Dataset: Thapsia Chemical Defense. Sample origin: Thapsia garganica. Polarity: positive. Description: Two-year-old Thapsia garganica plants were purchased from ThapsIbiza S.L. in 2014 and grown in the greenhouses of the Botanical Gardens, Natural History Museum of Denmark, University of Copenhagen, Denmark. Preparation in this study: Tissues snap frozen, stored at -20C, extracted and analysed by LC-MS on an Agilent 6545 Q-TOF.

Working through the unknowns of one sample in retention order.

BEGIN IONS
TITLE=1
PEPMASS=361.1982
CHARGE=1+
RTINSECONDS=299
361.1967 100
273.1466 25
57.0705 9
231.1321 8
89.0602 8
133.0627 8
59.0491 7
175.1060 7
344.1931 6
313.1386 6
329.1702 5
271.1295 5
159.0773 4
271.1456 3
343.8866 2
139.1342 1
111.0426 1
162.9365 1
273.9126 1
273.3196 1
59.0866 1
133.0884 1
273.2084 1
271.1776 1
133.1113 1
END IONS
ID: Tentative composition C19H30NaO5+. Confidence 0.60.
Annotated peaks: 361.1967: C19H30NaO5+ precursor | 329.1702: C18H26NaO4+ loss of CH4O | 271.1295: C15H20NaO3+ loss of C4H10O2 | 159.0773: C9H12NaO+ | 133.0627: C7H10NaO+ | 59.0491: C3H7O+ | 57.0705: C4H9+

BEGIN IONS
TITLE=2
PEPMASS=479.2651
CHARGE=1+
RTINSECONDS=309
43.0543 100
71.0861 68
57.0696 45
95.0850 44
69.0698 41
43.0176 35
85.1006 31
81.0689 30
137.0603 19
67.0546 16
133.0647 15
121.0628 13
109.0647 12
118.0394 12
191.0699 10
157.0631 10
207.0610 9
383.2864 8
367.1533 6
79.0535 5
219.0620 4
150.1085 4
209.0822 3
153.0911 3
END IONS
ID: Tentative composition C26H39O8+. Confidence 0.66.
Annotated peaks: 191.0699: C11H11O3+ | 137.0603: C8H9O2+ | 133.0647: C9H9O+ | 109.0647: C7H9O+ | 95.0850: C7H11+ | 85.1006: C6H13+ | 81.0689: C6H9+ | 79.0535: C6H7+ | 71.0861: C5H11+ | 69.0698: C5H9+ | 67.0546: C5H7+ | 57.0696: C4H9+ | 43.0543: C3H7+ | 43.0176: C2H3O+

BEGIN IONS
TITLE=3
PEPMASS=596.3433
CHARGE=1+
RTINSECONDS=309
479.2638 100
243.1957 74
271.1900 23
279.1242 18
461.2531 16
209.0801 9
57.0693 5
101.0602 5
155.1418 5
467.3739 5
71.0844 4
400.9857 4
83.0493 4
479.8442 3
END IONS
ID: Ion C31H50NO10+, likely [M+NH4]+ of C31H46O10; structure open. This ion alone may not settle the call. Confidence 0.86.
Annotated peaks: 479.2638: C26H39O8+ loss of C5H11NO2 | 461.2531: C26H37O7+ loss of C5H13NO3 | 279.1242: C18H17NO2+• | 271.1900: C15H27O4+ | 243.1957: C14H27O3+ | 209.0801: C11H13O4+ | 155.1418: C10H19O+ | 101.0602: C5H9O2+ | 71.0844: C5H11+ | 57.0693: C4H9+

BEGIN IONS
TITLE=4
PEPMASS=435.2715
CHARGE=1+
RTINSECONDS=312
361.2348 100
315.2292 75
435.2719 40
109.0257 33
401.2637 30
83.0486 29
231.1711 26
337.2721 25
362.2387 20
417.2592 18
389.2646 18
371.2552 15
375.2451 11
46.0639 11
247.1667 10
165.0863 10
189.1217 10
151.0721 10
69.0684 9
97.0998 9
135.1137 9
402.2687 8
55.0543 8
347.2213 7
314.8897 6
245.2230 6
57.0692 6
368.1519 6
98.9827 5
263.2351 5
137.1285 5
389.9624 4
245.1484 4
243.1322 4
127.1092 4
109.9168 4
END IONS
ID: Ion C23H40NaO6+, likely [M+Na]+ of C23H40O6; structure open. Confidence 0.90.
Annotated peaks: 435.2719: C23H40NaO6+ precursor | 417.2592: C23H38NaO5+ loss of H2O | 389.2646: C22H38NaO4+ loss of CH2O2 | 371.2552: C22H36NaO3+ loss of CH2O2 + H2O | 347.2213: C21H31O4+ loss of C2H9NaO2 | 315.2292: C19H32NaO2+ loss of C4H8O4 | 247.1667: C14H24NaO2+ loss of C9H16O4 | 231.1711: C14H24NaO+ | 151.0721: C7H12NaO2+ | 109.0257: C4H6NaO2+ | 83.0486: C5H7O+ | 57.0692: C4H9+ | 55.0543: C4H7+

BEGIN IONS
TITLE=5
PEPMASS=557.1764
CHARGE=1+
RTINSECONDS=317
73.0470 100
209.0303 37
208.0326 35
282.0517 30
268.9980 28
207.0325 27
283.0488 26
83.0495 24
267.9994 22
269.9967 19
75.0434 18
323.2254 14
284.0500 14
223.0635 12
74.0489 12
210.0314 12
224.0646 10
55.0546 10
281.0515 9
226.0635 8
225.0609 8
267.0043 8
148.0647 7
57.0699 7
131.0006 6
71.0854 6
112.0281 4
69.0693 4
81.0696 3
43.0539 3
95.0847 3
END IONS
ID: Fragments with one fitting formula: 83.0495 C5H7O+, 75.0434 C3H7O2+, 71.0854 C5H11+, 57.0699 C4H9+, 55.0546 C4H7+. No formula scored well. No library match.

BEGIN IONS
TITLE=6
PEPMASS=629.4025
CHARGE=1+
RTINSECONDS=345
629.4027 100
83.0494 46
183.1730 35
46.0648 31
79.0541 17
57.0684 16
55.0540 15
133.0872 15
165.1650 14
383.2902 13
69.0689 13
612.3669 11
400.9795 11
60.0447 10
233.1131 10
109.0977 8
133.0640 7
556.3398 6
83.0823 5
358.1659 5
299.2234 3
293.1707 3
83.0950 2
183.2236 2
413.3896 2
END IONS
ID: Fragments with one fitting formula: 83.0494 C5H7O+, 79.0541 C6H7+, 69.0689 C5H9+, 60.0447 C2H6NO+, 55.0540 C4H7+, 46.0648 C2H8N+. No formula scored well. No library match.

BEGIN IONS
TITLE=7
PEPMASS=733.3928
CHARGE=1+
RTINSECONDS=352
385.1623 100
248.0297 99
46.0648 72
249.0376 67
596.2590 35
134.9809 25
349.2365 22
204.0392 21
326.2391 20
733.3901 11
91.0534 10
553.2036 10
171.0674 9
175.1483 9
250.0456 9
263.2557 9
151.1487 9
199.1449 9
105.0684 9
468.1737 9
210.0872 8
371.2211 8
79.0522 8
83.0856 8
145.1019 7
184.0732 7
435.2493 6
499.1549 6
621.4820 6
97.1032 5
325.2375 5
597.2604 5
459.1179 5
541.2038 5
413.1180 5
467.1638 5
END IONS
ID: Fragments with one fitting formula: 91.0534 C7H7+, 83.0856 C6H11+, 46.0648 C2H8N+. No formula scored well. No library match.

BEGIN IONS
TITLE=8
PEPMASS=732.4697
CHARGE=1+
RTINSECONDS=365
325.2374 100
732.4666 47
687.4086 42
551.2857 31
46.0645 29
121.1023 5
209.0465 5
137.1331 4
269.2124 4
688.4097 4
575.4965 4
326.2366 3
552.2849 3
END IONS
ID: Precursor loses C2H7N to 687.4086. Fragments with one fitting formula: 46.0645 C2H8N+. No formula scored well. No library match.

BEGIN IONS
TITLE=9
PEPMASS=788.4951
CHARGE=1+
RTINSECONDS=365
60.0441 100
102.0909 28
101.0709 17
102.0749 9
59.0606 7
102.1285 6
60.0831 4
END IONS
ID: Fragments with one fitting formula: 101.0709 C4H9N2O+, 60.0441 C2H6NO+, 59.0606 C2H7N2+. No formula scored well. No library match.
